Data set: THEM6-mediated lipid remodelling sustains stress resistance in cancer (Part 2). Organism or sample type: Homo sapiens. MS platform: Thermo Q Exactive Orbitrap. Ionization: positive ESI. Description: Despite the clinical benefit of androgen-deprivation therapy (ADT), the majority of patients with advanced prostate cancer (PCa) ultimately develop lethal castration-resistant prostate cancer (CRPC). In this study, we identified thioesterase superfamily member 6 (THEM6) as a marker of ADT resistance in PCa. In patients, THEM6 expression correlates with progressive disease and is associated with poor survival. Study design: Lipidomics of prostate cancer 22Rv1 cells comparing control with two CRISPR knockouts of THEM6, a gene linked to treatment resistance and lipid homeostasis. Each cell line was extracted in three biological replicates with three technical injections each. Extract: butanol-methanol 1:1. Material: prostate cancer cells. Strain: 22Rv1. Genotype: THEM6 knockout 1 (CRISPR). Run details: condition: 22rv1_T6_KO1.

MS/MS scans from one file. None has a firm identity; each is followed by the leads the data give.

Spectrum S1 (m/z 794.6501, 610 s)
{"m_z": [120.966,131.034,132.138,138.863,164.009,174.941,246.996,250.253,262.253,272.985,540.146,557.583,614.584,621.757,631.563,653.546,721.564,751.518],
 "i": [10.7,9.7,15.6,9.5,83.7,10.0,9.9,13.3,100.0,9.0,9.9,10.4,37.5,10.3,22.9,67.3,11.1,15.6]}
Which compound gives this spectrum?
A weak lead: HexCer 41:3;O2, C47H87NO8, [M+H]+.

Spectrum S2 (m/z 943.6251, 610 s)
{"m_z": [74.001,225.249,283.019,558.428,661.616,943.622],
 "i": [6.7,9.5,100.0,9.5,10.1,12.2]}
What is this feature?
Probably PI 40:1, C49H93O13P, as [M+Na]+. (p = 0.81).
Annotated peaks: 283.019 = C6H13NaO9P+ | 661.616 = C43H81O4+ | 943.622 = precursor

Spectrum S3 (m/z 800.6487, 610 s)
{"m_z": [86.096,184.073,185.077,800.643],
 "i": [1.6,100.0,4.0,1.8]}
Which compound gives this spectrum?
Probably PC O-38:2, C46H90NO7P, as [M+H]+. (p = 0.89).
Annotated peaks: 184.073 = C5H15NO4P+ | 800.643 = precursor

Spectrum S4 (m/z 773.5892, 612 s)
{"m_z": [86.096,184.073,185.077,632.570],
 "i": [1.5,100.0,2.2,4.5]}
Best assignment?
Best ion formula, uncertain: C43H83NO8P+.

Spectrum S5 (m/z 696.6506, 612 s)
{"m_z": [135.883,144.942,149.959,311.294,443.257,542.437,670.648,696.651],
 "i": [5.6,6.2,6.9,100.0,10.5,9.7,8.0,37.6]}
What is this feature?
Ion C43H86NO5+, likely [M]+ of C43H86NO5; structure open. (p = 0.72).
Annotated peaks: 311.294 = C20H39O2+ | 696.651 = precursor
Ranked candidates: 2-hydroxyethyl-methyl-bis(2-octadecanoyloxyethyl)azanium, CCCCCCCCCCCCCCCCCC(=O)OCC[N+](C)(CCO)CCOC(=O)CCCCCCCCCCCCCCCCC as [M]+, p=43% | CCCCCCCCCCCCCCCCCC(=O)OCCN(CCCO)CCOC(=O)CCCCCCCCCCCCCCCCC as [M+H]+, p=4% | not listed, p=53%

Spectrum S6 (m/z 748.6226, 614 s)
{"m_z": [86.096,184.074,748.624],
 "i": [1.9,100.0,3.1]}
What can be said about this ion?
Probably PC O-34:0, C42H86NO7P, as [M+H]+. (p = 0.84).
Annotated peaks: 184.074 = C5H15NO4P+ | 748.624 = precursor

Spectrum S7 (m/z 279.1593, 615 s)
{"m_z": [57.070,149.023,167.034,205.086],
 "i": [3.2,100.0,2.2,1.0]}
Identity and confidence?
Ion C16H23O4+, likely [M+H]+ of C16H22O4; structure open. Class: Benzene and substituted derivatives. (p = 0.83).
Annotated peaks: 149.023 = C8H5O3+
Ranked candidates for C16H22O4 [M+H]+: Dibutyl phthalate, CCCCOC(=O)c1ccccc1C(=O)OCCCC, p=47% | Octyl hydrogen phthalate, CCCCCCCCOC(=O)c1ccccc1C(=O)O, p=10% | Diisobutyl phthalate, CC(C)COC(=O)c1ccccc1C(=O)OCC(C)C, p=8% | Butyl isobutyl phthalate, CCCCOC(=O)c1ccccc1C(=O)OCC(C)C, p=4% | not listed, p=31%

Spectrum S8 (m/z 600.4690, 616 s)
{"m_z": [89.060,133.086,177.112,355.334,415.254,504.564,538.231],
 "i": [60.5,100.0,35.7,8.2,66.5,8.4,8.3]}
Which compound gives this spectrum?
Likely Polidocanol, CCCCCCCCCCCCOCCOCCOCCOCCOCCOCCOCCOCCOCCO or a close isomer (C30H62O10, [M+NH4]+). Class: Organooxygen compounds. (p = 0.72).
Annotated peaks: 89.060 = C4H9O2+ | 133.086 = C6H13O3+ | 177.112 = C8H17O4+ | 415.254 = C18H39O10+
Ranked candidates for C30H62O10 [M+NH4]+: Polidocanol, CCCCCCCCCCCCOCCOCCOCCOCCOCCOCCOCCOCCOCCO, p=72% | not listed, p=28%

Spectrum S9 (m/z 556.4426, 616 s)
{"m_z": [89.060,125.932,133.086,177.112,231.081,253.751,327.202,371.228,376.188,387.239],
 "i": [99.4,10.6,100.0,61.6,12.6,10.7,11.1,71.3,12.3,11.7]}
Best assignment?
Likely Octaethylene glycol monododecyl ether, CCCCCCCCCCCCOCCOCCOCCOCCOCCOCCOCCOCCO or a close isomer (C28H58O9, [M+NH4]+). Class: Organooxygen compounds. (p = 0.74).
Annotated peaks: 89.060 = C4H9O2+ | 133.086 = C6H13O3+ | 177.112 = C8H17O4+ | 327.202 = C14H31O8+ | 371.228 = C16H35O9+
Ranked candidates for C28H58O9 [M+NH4]+: Octaethylene glycol monododecyl ether, CCCCCCCCCCCCOCCOCCOCCOCCOCCOCCOCCOCCO, p=74% | not listed, p=26%

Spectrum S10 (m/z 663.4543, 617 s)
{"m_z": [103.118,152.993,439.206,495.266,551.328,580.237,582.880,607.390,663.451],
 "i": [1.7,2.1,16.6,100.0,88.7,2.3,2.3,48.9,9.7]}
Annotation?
[M+H]+ of C42H63O4P, probably Tris(2,4-di-tert-butylphenyl)phosphate, CC(C)(C)c1ccc(OP(=O)(Oc2ccc(C(C)(C)C)cc2C(C)(C)C)Oc2ccc(C(C)(C)C)cc2C(C)(C)C)c(C(C)(C)C)c1. Class: Organic phosphoric acids and derivatives. (p = 0.80).
Annotated peaks: 495.266 = C30H40O4P+ | 551.328 = C34H48O4P+ | 607.390 = C38H56O4P+ | 663.451 = precursor
Ranked candidates for C42H63O4P [M+H]+: Tris(2,4-di-tert-butylphenyl)phosphate, CC(C)(C)c1ccc(OP(=O)(Oc2ccc(C(C)(C)C)cc2C(C)(C)C)Oc2ccc(C(C)(C)C)cc2C(C)(C)C)c(C(C)(C)C)c1, p=80% | tris(3,5-ditert-butylphenyl) phosphate, CC(C)(C)c1cc(OP(=O)(Oc2cc(C(C)(C)C)cc(C(C)(C)C)c2)Oc2cc(C(C)(C)C)cc(C(C)(C)C)c2)cc(C(C)(C)C)c1, p=4% | not listed, p=16%

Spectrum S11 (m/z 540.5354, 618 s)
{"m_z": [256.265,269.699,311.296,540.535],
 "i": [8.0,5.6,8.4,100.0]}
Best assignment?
Ion formula C34H70NO3+; adduct and structure open. A better scan would help confirm this.

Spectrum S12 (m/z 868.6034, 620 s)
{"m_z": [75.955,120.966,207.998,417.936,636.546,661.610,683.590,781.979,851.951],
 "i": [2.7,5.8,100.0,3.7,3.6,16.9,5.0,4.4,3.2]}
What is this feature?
Probably PS 40:1, C46H88NO10P, as [M+Na]+. (p = 0.80).
Annotated peaks: 207.998 = C3H8NNaO6P+ | 661.610 = C41H82NaO4+

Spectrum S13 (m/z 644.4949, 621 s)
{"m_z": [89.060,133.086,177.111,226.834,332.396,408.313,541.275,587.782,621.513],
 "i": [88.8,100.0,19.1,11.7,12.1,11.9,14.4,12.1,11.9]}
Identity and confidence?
Best ion formula, uncertain: C32H70NO11+. This spectrum alone may not be enough to confirm it. (p = 0.60).
Annotated peaks: 89.060 = C4H9O2+ | 133.086 = C6H13O3+
Ranked candidates for C32H66O11 [M+NH4]+: CCCCCCCCCCCCOCCOCCOCCOCCOCCOCCOCCOCCOCCOCCO, p=31% | not listed, p=69%

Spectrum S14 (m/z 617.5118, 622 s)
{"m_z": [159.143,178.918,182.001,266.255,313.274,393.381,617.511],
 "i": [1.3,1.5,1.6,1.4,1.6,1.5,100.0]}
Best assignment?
Ion formula C37H70NaO5+; adduct and structure open. Another ion of the same compound would help confirm this.

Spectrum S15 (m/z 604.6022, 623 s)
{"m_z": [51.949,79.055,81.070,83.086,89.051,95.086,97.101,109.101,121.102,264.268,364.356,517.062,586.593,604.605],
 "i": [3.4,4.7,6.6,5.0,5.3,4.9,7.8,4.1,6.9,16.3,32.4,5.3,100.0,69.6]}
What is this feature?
Probably Cer 40:1;O2, C40H79NO3, as [M+H-H2O]+. (p = 0.81).
Annotated peaks: 79.055 = C6H7+ | 81.070 = C6H9+ | 83.086 = C6H11+ | 95.086 = C7H11+ | 97.101 = C7H13+ | 109.101 = C8H13+ | 121.102 = C9H13+ | 264.268 = C18H34N+ | 586.593 = C40H76NO+ | 604.605 = precursor

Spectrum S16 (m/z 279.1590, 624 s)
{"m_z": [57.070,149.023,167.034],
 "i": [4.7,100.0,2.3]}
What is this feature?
Tentatively MEHP, CCCCC(CC)COC(=O)c1ccccc1C(=O)O (C16H22O4, [M+H]+). Class: Benzene and substituted derivatives. (p = 0.66).
Annotated peaks: 57.070 = C4H9+ | 149.023 = C8H5O3+
Ranked candidates for C16H22O4 [M+H]+: MEHP, CCCCC(CC)COC(=O)c1ccccc1C(=O)O, p=66% | Octyl hydrogen phthalate, CCCCCCCCOC(=O)c1ccccc1C(=O)O, p=4% | not listed, p=30%

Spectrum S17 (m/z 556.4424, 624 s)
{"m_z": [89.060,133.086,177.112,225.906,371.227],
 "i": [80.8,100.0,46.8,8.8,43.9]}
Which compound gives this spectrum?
Likely Octaethylene glycol monododecyl ether, CCCCCCCCCCCCOCCOCCOCCOCCOCCOCCOCCOCCO or a close isomer (C28H58O9, [M+NH4]+). Class: Organooxygen compounds. (p = 0.75).
Annotated peaks: 89.060 = C4H9O2+ | 133.086 = C6H13O3+ | 177.112 = C8H17O4+ | 371.227 = C16H35O9+
Ranked candidates for C28H58O9 [M+NH4]+: Octaethylene glycol monododecyl ether, CCCCCCCCCCCCOCCOCCOCCOCCOCCOCCOCCOCCO, p=75% | not listed, p=25%

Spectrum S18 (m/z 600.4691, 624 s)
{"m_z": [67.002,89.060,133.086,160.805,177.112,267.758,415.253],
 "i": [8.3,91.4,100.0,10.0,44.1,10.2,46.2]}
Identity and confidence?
Likely Polidocanol, CCCCCCCCCCCCOCCOCCOCCOCCOCCOCCOCCOCCOCCO or a close isomer (C30H62O10, [M+NH4]+). Class: Organooxygen compounds. (p = 0.72).
Annotated peaks: 67.002 = H3O4+ | 89.060 = C4H9O2+ | 133.086 = C6H13O3+ | 177.112 = C8H17O4+ | 415.253 = C18H39O10+
Ranked candidates for C30H62O10 [M+NH4]+: Polidocanol, CCCCCCCCCCCCOCCOCCOCCOCCOCCOCCOCCOCCOCCO, p=72% | not listed, p=28%

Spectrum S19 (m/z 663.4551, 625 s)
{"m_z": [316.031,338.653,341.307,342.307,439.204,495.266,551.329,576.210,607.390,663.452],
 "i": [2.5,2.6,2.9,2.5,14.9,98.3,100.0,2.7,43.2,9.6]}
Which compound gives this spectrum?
[M+H]+ of C42H63O4P, probably Tris(2,4-di-tert-butylphenyl)phosphate, CC(C)(C)c1ccc(OP(=O)(Oc2ccc(C(C)(C)C)cc2C(C)(C)C)Oc2ccc(C(C)(C)C)cc2C(C)(C)C)c(C(C)(C)C)c1. Class: Organic phosphoric acids and derivatives. (p = 0.80).
Annotated peaks: 439.204 = C26H32O4P+ | 495.266 = C30H40O4P+ | 551.329 = C34H48O4P+ | 607.390 = C38H56O4P+ | 663.452 = precursor
Ranked candidates for C42H63O4P [M+H]+: Tris(2,4-di-tert-butylphenyl)phosphate, CC(C)(C)c1ccc(OP(=O)(Oc2ccc(C(C)(C)C)cc2C(C)(C)C)Oc2ccc(C(C)(C)C)cc2C(C)(C)C)c(C(C)(C)C)c1, p=80% | tris(3,5-ditert-butylphenyl) phosphate, CC(C)(C)c1cc(OP(=O)(Oc2cc(C(C)(C)C)cc(C(C)(C)C)c2)Oc2cc(C(C)(C)C)cc(C(C)(C)C)c2)cc(C(C)(C)C)c1, p=4% | not listed, p=16%

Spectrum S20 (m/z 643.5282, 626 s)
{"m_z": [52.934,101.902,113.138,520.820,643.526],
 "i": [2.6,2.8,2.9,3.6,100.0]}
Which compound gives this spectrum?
Ion formula C39H72NaO5+; adduct and structure open. Another ion of the same compound would help confirm this.

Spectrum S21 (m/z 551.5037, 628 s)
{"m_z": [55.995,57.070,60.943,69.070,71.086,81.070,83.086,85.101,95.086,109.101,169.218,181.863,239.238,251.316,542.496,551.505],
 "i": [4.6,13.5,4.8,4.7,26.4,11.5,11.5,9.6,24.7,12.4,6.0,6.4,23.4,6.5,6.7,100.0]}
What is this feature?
Best ion formula, uncertain: C35H67O4+.
Annotated peaks: 57.070 = C4H9+ | 69.070 = C5H9+ | 71.086 = C5H11+ | 81.070 = C6H9+ | 83.086 = C6H11+ | 85.101 = C6H13+ | 95.086 = C7H11+ | 109.101 = C8H13+ | 239.238 = C16H31O+ | 551.505 = precursor

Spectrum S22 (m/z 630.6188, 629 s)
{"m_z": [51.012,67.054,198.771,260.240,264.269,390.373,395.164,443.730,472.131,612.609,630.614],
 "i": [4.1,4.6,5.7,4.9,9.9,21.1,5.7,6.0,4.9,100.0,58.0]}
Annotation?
Neutral losses: H2O to 612.609. Tentative formulas, best first: C42H80NO2+ (59% of fragment height). If C42H80NO2+: peaks explained: 612.609 C42H78NO+, 390.373 C26H48NO+, 264.269 C18H34N+, 67.054 C5H7+.
